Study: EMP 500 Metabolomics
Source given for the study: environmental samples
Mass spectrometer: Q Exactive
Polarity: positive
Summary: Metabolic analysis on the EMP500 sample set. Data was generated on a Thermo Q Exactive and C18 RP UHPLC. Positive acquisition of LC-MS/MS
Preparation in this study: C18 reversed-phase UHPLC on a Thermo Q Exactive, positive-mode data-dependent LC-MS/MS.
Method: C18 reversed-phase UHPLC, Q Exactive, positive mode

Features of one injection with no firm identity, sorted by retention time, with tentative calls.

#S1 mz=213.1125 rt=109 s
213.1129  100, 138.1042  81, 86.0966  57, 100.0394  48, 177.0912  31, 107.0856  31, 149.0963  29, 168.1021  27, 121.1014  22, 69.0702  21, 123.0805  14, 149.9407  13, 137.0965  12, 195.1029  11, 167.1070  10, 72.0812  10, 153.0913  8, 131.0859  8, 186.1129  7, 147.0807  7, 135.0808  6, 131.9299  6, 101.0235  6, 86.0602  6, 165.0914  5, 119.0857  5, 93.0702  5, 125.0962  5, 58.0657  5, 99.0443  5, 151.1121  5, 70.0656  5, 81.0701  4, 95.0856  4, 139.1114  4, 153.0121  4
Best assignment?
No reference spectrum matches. No confident formula. Mass differences fit H2O to 195.1029, 2 H2O to 177.0912, CH2O2 to 167.1070, CH2O2 + H2O to 149.0963. Low-mass fragments fit 151.1121 C10H15O+, 137.0965 C9H13O+, 135.0808 C9H11O+, 121.1014 C9H13+, 119.0857 C9H11+, 107.0856 C8H11+, 101.0235 C4H5O3+, 99.0443 C5H7O2+, 95.0856 C7H11+, 93.0702 C7H9+, 81.0701 C6H9+, 72.0812 C4H10N+, 70.0656 C4H8N+, 69.0702 C5H9+, 58.0657 C3H8N+.

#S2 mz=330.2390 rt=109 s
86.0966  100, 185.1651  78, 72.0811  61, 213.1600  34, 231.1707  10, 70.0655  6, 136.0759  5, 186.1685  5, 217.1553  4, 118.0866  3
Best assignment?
C16H32N3O4+; most likely C16H31N3O4 as [M+H]+. No structure assigned.
Assigned peaks: 231.1707: C11H23N2O3+ (C5H9NO lost); 217.1553: C10H21N2O3+; 213.1600: C11H21N2O2+; 185.1651: C10H21N2O+; 136.0759: C8H10NO+; 86.0966: C5H12N+; 72.0811: C4H10N+; 70.0655: C4H8N+
Chance of each structure for C16H31N3O4 [M+H]+: 0.11 Leu-Val-Val, CC(C)CC(N)C(=O)NC(C(=O)NC(C(=O)O)C(C)C)C(C)C; 0.05 Ile-Val-Val, CCC(C)C(N)C(=O)NC(C(=O)NC(C(=O)O)C(C)C)C(C)C; 0.05 Val-Ile-Val, CCC(C)C(NC(=O)C(N)C(C)C)C(=O)NC(C(=O)O)C(C)C; 0.03 Val-Leu-Val, CC(C)CC(NC(=O)C(N)C(C)C)C(=O)NC(C(=O)O)C(C)C; 0.76 not listed

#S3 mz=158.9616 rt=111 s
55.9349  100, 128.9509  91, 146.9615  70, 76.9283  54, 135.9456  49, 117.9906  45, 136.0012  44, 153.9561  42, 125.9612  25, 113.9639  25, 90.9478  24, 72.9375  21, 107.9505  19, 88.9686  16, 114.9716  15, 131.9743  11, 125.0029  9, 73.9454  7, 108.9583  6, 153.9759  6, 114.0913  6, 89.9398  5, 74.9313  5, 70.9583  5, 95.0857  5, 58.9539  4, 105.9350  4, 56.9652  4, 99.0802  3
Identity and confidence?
Likely inorganic or metal-containing ion.
